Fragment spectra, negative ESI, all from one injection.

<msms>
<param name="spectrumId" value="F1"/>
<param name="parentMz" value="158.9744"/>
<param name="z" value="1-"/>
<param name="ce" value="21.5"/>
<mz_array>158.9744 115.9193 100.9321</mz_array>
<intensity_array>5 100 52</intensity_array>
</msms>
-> Likely inorganic or metal-containing ion. Confidence 0.80. Observed at 30.0 min.

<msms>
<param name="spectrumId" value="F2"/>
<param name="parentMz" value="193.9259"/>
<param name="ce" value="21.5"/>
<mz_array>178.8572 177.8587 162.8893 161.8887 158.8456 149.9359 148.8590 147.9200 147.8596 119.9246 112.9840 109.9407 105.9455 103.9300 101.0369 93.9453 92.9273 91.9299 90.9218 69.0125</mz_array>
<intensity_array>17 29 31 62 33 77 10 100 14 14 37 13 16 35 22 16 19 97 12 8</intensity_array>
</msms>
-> Likely inorganic or metal-containing ion. Confidence 0.80. The spectrum may be mixed. Observed at 30.0 min.

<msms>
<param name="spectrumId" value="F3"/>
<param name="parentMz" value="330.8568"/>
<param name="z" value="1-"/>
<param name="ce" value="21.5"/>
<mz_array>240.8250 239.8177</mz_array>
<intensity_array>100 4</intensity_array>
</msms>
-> Likely inorganic or metal-containing ion. A better scan would help confirm this. Confidence 0.78. Observed at 30.0 min.

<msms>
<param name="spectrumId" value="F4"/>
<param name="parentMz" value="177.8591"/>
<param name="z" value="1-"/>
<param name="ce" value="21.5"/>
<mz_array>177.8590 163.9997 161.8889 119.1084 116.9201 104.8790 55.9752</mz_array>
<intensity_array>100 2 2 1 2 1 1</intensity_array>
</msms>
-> Likely inorganic or metal-containing ion. Confidence 0.65. Observed at 30.0 min.

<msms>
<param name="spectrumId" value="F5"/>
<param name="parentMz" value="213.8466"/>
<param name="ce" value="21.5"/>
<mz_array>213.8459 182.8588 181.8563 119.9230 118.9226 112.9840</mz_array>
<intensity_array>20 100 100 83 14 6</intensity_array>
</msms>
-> Likely inorganic or metal-containing ion. Confidence 0.80. The spectrum may be mixed. Observed at 30.0 min.

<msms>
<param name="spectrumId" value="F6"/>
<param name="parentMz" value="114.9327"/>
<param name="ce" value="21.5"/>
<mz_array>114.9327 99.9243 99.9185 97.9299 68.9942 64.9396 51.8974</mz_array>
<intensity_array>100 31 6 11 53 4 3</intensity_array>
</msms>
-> Likely inorganic or metal-containing ion. A better scan would help confirm this. Confidence 0.78. The spectrum may be mixed. Observed at 30.0 min.

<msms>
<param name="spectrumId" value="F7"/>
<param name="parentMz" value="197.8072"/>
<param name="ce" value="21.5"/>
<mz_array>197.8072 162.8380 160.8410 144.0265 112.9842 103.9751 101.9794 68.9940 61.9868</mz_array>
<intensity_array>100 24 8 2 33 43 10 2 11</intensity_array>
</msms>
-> Likely inorganic or metal-containing ion. Confidence 0.80. The spectrum may be mixed. Observed at 30.0 min.

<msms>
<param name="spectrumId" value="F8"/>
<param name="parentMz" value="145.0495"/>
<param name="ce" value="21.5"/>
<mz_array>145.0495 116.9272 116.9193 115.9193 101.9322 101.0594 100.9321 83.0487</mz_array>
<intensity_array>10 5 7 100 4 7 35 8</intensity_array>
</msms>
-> Likely inorganic or metal-containing ion. Confidence 0.80. The spectrum may be mixed. Observed at 30.0 min.

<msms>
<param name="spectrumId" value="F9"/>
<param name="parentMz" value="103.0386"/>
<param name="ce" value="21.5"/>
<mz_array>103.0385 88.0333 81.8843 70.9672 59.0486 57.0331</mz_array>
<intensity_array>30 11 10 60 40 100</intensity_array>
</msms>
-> Precursor loses CO2 to 59.0486, CH2O2 to 57.0331. Observed at 30.0 min.

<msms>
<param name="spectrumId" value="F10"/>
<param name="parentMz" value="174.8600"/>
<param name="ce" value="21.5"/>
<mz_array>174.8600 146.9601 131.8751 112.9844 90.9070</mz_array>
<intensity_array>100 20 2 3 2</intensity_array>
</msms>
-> Likely inorganic or metal-containing ion. Confidence 0.80. Observed at 30.0 min.

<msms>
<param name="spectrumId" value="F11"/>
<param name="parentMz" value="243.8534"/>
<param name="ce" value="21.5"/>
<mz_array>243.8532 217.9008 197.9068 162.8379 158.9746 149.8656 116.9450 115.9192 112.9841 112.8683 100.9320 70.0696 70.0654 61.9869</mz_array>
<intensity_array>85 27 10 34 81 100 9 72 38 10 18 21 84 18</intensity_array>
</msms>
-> Likely inorganic or metal-containing ion. Confidence 0.80. The spectrum may be mixed. Observed at 30.0 min.

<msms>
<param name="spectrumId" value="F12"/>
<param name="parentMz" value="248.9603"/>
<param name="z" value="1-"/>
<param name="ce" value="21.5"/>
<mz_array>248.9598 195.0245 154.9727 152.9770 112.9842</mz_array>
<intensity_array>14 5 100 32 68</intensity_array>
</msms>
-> Likely inorganic or metal-containing ion. Confidence 0.80. Observed at 30.0 min.

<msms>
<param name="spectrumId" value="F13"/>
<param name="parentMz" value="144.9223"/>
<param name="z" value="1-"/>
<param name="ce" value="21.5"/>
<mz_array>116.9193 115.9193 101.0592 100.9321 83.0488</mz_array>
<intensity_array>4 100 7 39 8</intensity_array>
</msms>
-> Likely inorganic or metal-containing ion. Confidence 0.80. Observed at 30.0 min.

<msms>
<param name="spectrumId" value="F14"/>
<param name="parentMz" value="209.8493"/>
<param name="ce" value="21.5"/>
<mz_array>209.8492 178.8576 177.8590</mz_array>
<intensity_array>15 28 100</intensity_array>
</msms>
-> Likely inorganic or metal-containing ion. Confidence 0.80. Observed at 30.0 min.

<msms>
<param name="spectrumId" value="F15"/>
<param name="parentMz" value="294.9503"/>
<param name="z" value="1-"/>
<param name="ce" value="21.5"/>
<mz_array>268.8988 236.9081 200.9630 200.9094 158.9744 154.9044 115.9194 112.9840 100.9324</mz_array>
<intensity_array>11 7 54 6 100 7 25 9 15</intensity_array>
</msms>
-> Likely inorganic or metal-containing ion. Confidence 0.80. Observed at 30.0 min.

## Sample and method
Source: Solanum lycopersicum
Acquired on: Thermo Q Exactive Plus Orbitrap
Strain: Moneymaker
Material: roots
Treatment: hypoxia (48 h waterlogging)
Method: C30 reversed phase, negative mode
Extract: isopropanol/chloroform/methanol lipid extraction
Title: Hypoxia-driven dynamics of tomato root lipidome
